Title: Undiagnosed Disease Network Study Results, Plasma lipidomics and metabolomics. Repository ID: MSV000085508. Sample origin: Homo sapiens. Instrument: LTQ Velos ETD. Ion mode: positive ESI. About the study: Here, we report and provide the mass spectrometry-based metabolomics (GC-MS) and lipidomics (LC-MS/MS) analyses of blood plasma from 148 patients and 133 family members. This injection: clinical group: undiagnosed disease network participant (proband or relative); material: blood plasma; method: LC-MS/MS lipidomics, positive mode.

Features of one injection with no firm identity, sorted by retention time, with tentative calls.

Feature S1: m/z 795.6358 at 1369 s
612.570	999
736.563	460	C41H80NNaO6P+
146.982	137	C2H5NaO4P+
613.575	100
737.566	52
184.074	50
795.638	35	precursor
What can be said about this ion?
Likely formula C44H89N2O6P ([M+Na]+, ion C44H89N2NaO6P+). (p = 0.78)

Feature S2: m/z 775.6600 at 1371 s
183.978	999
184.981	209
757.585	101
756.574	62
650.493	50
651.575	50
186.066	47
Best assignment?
Tentative composition C44H90N2O6P+. What was isolated is the M+2 isotope of that ion.

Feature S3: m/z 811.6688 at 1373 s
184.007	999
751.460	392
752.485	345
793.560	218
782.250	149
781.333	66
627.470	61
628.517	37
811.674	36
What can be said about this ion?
Tentative composition C47H92N2O6P+. A better scan would help confirm this. Some main peaks are unassigned, so the spectrum may be mixed.

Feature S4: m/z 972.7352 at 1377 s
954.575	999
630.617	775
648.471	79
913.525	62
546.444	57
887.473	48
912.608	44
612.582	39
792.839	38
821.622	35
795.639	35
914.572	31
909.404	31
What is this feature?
Tentative composition C54H102NO13+.

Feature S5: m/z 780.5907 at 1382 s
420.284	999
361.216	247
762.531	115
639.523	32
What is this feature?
Tentative composition C45H83NO7P+. A better scan would help confirm this.

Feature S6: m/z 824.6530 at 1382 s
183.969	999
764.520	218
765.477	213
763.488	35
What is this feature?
Composition C48H91NO7P+; not identified further. A better scan would help confirm this. Some main peaks are unassigned, so the spectrum may be mixed.

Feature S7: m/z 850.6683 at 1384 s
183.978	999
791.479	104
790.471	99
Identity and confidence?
Composition C50H93NO7P+; not identified further. A better scan would help confirm this. (p = 0.94)

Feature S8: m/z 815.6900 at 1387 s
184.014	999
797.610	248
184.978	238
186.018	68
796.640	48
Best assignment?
Tentative composition C47H94N2O6P+. What was isolated is the M+2 isotope of that ion.

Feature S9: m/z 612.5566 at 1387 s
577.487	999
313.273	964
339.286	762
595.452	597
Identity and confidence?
Composition C37H74NO5+; not identified further.

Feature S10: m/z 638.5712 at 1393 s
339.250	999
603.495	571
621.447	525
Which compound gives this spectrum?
Tentative composition C39H76NO5+. A better scan would help confirm this. Some main peaks are unassigned, so the spectrum may be mixed.

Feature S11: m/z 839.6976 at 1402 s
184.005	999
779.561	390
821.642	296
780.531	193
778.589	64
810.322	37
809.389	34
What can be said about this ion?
Tentative composition C49H96N2O6P+. A better scan would help confirm this.

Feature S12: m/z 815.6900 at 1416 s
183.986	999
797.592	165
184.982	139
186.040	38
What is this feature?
Tentative composition C47H94N2O6P+. What was isolated is the M+2 isotope of that ion.

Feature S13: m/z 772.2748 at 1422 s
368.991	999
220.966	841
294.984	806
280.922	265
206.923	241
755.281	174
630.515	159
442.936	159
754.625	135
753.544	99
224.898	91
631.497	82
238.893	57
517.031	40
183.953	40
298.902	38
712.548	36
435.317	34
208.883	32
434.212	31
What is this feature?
Likely siloxane background ion. A better scan would help confirm this. (p = 0.93)

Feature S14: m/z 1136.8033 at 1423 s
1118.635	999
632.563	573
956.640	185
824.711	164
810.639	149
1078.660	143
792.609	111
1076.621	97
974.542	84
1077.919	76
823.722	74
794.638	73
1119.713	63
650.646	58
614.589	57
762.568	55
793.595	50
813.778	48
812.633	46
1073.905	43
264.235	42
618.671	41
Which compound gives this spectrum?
Tentative composition C60H114NO18+. A better scan would help confirm this.

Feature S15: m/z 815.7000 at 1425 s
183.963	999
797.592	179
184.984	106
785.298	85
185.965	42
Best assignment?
Tentative composition C47H96N2O6P+. A better scan would help confirm this. Some main peaks are unassigned, so the spectrum may be mixed.

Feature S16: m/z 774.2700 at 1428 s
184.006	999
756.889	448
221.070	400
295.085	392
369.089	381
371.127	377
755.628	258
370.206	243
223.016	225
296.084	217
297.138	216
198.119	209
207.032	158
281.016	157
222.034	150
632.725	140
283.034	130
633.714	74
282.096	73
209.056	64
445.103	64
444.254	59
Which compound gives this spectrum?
Likely siloxane background ion. A better scan would help confirm this. (p = 0.93)

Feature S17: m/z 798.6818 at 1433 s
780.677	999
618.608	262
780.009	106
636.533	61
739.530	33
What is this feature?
Composition C47H92NO8+; not identified further. A better scan would help confirm this.

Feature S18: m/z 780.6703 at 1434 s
600.558	999	C36H74NO5+
264.227	636
618.579	301
602.574	160	C36H76NO5+
588.543	50
250.203	49
750.514	38
354.332	33
Identity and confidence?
Likely formula C47H91NO8 ([M+H-H2O]+, ion C47H90NO7+). A better scan would help confirm this. (p = 0.92)

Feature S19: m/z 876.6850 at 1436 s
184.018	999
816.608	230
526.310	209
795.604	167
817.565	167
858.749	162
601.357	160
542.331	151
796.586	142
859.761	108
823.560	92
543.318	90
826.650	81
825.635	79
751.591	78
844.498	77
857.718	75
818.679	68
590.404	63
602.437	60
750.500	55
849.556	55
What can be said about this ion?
Tentative composition C52H95NO7P+. A better scan would help confirm this. Some main peaks are unassigned, so the spectrum may be mixed.

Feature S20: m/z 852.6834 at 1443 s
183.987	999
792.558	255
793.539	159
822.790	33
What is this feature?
Tentative composition C50H95NO7P+. A better scan would help confirm this.

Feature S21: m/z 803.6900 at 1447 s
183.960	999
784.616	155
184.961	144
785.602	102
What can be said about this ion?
Tentative composition C46H94N2O6P+. What was isolated is the M+2 isotope of that ion.

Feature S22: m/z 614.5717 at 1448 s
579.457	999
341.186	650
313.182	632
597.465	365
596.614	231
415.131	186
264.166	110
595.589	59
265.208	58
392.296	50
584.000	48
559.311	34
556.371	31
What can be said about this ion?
Tentative composition C37H76NO5+. A better scan would help confirm this.
